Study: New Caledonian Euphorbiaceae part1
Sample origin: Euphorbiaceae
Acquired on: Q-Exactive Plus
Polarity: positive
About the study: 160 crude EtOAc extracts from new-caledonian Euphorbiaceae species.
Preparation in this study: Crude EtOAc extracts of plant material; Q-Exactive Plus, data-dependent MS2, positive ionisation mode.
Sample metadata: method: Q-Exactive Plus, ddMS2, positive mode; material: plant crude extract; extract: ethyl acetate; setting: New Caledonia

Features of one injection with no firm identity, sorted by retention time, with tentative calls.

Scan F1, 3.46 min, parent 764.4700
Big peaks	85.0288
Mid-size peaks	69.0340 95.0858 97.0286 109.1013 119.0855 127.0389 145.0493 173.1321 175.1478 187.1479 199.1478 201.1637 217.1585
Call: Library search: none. No confident formula. Low-mass fragments fit 173.1321 C13H17+, 127.0389 C6H7O3+, 119.0855 C9H11+, 109.1013 C8H13+, 97.0286 C5H5O2+, 95.0858 C7H11+, 85.0288 C4H5O2+, 69.0340 C4H5O+.

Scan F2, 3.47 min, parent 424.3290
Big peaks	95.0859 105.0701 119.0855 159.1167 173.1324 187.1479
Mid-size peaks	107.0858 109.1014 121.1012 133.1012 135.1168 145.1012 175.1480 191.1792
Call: The ion is C29H43O2+. What was isolated is the M+1 isotope of that ion.

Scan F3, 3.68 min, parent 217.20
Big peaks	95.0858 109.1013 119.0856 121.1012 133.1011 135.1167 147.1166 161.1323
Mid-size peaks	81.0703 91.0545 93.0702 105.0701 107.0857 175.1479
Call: Possibly a dimer of the ion at 109.1013. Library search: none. No confident formula.

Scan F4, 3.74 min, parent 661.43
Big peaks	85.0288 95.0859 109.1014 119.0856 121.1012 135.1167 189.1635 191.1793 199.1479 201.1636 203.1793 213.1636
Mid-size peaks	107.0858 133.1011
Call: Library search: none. No confident formula. Low-mass fragments fit 119.0856 C9H11+, 109.1014 C8H13+, 107.0858 C8H11+, 95.0859 C7H11+, 85.0288 C4H5O2+.

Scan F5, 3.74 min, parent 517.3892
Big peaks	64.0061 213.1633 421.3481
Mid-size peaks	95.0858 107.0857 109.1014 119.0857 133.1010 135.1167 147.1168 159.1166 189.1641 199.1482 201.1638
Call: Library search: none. No confident formula. Low-mass fragments fit 159.1166 C12H15+, 119.0857 C9H11+, 109.1014 C8H13+, 107.0857 C8H11+, 95.0858 C7H11+.

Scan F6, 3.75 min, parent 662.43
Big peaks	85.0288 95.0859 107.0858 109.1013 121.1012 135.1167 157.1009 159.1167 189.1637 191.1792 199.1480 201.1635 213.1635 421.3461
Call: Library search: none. No confident formula. Low-mass fragments fit 159.1167 C12H15+, 157.1009 C12H13+, 109.1013 C8H13+, 107.0858 C8H11+, 95.0859 C7H11+, 85.0288 C4H5O2+.

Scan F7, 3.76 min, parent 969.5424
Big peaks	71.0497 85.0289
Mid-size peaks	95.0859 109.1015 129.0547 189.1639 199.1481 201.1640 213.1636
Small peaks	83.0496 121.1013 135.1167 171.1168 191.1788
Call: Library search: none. No confident formula. Low-mass fragments fit 171.1168 C13H15+, 129.0547 C6H9O3+, 109.1015 C8H13+, 95.0859 C7H11+, 85.0289 C4H5O2+, 83.0496 C5H7O+, 71.0497 C4H7O+.

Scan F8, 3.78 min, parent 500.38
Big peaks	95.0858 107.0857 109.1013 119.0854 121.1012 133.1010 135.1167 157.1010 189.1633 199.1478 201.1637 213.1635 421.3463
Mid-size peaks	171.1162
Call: Tentative composition C32H51O4+. What was isolated is the M+1 isotope of that ion.

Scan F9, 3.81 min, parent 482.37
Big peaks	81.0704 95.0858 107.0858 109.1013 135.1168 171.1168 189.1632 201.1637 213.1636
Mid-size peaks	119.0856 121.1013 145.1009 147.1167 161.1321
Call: Tentative composition C32H49O3+. What was isolated is the M+1 isotope of that ion.

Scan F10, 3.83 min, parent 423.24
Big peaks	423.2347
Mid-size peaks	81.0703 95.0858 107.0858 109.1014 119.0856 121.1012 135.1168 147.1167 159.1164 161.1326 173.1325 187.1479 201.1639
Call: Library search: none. No confident formula. Low-mass fragments fit 173.1325 C13H17+, 161.1326 C12H17+, 119.0856 C9H11+, 109.1014 C8H13+, 107.0858 C8H11+, 95.0858 C7H11+, 81.0703 C6H9+.

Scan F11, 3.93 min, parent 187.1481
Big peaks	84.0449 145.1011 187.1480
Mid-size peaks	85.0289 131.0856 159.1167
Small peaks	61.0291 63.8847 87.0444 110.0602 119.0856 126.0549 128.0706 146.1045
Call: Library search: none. No confident formula. Low-mass fragments fit 159.1167 C12H15+, 145.1011 C11H13+, 131.0856 C10H11+, 119.0856 C9H11+.

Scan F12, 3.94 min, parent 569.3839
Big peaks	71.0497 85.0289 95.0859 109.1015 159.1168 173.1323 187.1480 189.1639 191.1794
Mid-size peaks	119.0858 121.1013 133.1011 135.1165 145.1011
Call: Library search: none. No confident formula. Low-mass fragments fit 173.1323 C13H17+, 159.1168 C12H15+, 145.1011 C11H13+, 119.0858 C9H11+, 109.1015 C8H13+, 95.0859 C7H11+, 85.0289 C4H5O2+, 71.0497 C4H7O+.

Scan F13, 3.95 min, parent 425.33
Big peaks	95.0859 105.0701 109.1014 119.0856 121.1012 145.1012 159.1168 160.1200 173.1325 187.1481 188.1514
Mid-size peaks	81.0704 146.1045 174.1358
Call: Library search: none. No confident formula. Low-mass fragments fit 173.1325 C13H17+, 159.1168 C12H15+, 145.1012 C11H13+, 119.0856 C9H11+, 109.1014 C8H13+, 105.0701 C8H9+, 95.0859 C7H11+, 81.0704 C6H9+.

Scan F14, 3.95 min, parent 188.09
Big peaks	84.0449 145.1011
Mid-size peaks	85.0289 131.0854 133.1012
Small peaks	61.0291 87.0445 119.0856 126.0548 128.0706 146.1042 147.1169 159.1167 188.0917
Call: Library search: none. No confident formula. Low-mass fragments fit 128.0706 C6H10NO2+, 126.0548 C6H8NO2+.

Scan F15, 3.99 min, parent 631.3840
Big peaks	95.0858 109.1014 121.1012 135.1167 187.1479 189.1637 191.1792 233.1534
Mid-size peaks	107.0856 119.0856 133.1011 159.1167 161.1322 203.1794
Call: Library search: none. No confident formula. Low-mass fragments fit 161.1322 C12H17+, 159.1167 C12H15+, 119.0856 C9H11+, 109.1014 C8H13+, 107.0856 C8H11+, 95.0858 C7H11+.

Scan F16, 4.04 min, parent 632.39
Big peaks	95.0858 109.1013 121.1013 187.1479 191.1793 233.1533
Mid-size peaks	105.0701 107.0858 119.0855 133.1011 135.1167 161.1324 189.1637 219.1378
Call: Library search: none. No confident formula. Low-mass fragments fit 161.1324 C12H17+, 119.0855 C9H11+, 109.1013 C8H13+, 107.0858 C8H11+, 105.0701 C8H9+, 95.0858 C7H11+.

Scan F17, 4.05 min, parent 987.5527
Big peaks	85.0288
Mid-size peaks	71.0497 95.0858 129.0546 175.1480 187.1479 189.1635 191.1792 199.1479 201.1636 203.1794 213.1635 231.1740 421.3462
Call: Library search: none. No confident formula. Low-mass fragments fit 129.0546 C6H9O3+, 95.0858 C7H11+, 85.0288 C4H5O2+, 71.0497 C4H7O+.

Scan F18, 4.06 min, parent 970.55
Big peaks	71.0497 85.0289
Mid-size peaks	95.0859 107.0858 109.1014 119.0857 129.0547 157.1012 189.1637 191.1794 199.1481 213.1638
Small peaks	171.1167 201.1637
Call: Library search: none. No confident formula. Low-mass fragments fit 171.1167 C13H15+, 157.1012 C12H13+, 129.0547 C6H9O3+, 119.0857 C9H11+, 109.1014 C8H13+, 107.0858 C8H11+, 95.0859 C7H11+, 85.0289 C4H5O2+, 71.0497 C4H7O+.

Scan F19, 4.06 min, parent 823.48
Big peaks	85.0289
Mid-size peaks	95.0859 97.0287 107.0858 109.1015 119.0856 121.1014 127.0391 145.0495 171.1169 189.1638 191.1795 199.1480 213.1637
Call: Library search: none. No confident formula. Low-mass fragments fit 171.1169 C13H15+, 145.0495 C6H9O4+, 127.0391 C6H7O3+, 119.0856 C9H11+, 109.1015 C8H13+, 107.0858 C8H11+, 97.0287 C5H5O2+, 95.0859 C7H11+, 85.0289 C4H5O2+.

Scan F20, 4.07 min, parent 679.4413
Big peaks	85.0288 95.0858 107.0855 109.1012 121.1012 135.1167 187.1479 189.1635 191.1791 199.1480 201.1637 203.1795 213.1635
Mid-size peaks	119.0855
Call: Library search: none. No confident formula. Low-mass fragments fit 119.0855 C9H11+, 109.1012 C8H13+, 107.0855 C8H11+, 95.0858 C7H11+, 85.0288 C4H5O2+.

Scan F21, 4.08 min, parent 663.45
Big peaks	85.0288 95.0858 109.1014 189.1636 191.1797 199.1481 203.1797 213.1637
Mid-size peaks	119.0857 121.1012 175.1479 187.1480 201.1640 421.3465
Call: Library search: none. No confident formula. Low-mass fragments fit 119.0857 C9H11+, 109.1014 C8H13+, 95.0858 C7H11+, 85.0288 C4H5O2+.

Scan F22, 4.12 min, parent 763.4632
Big peaks	85.0289
Mid-size peaks	95.0859 97.0287 109.1014 119.0857 127.0391 145.0495 173.1324 175.1481 187.1480 189.1636 199.1481 201.1639 203.1793
Call: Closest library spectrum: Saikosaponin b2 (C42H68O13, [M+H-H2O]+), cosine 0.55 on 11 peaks; too weak to name it. No confident formula. Low-mass fragments fit 173.1324 C13H17+, 145.0495 C6H9O4+, 127.0391 C6H7O3+, 119.0857 C9H11+, 109.1014 C8H13+, 97.0287 C5H5O2+, 95.0859 C7H11+, 85.0289 C4H5O2+.

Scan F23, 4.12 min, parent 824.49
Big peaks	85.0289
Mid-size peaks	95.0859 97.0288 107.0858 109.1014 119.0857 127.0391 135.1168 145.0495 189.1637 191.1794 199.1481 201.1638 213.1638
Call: Tentative composition C44H71O14+. Class: Prenol lipids. What was isolated is the M+1 isotope of that ion.

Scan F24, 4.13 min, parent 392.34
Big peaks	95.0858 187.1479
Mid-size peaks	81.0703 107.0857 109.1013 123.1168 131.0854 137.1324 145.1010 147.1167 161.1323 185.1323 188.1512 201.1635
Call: Tentative composition C29H43+. What was isolated is the M+1 isotope of that ion.

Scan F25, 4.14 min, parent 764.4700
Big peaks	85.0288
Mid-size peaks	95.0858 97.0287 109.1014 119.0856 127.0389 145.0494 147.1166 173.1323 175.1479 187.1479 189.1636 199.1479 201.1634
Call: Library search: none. No confident formula. Low-mass fragments fit 173.1323 C13H17+, 127.0389 C6H7O3+, 119.0856 C9H11+, 109.1014 C8H13+, 97.0287 C5H5O2+, 95.0858 C7H11+, 85.0288 C4H5O2+.

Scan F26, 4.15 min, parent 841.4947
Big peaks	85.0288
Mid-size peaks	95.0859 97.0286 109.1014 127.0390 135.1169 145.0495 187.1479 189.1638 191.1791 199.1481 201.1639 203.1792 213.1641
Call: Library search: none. No confident formula. Low-mass fragments fit 145.0495 C6H9O4+, 127.0390 C6H7O3+, 109.1014 C8H13+, 97.0286 C5H5O2+, 95.0859 C7H11+, 85.0288 C4H5O2+.

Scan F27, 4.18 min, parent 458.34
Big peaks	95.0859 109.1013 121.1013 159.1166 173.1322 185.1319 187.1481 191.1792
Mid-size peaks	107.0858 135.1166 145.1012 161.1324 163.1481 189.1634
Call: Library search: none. No confident formula. Low-mass fragments fit 173.1322 C13H17+, 163.1481 C12H19+, 161.1324 C12H17+, 159.1166 C12H15+, 145.1012 C11H13+, 109.1013 C8H13+, 107.0858 C8H11+, 95.0859 C7H11+.

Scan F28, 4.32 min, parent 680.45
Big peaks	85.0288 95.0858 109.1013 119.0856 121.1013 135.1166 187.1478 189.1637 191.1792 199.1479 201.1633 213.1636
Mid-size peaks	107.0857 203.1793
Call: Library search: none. No confident formula. Low-mass fragments fit 119.0856 C9H11+, 109.1013 C8H13+, 107.0857 C8H11+, 95.0858 C7H11+, 85.0288 C4H5O2+.

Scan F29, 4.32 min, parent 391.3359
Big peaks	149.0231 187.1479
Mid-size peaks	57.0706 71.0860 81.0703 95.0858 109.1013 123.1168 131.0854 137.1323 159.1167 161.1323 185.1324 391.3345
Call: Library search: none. No confident formula. Low-mass fragments fit 161.1323 C12H17+, 159.1167 C12H15+, 137.1323 C10H17+, 131.0854 C10H11+, 109.1013 C8H13+, 95.0858 C7H11+, 81.0703 C6H9+, 71.0860 C5H11+.
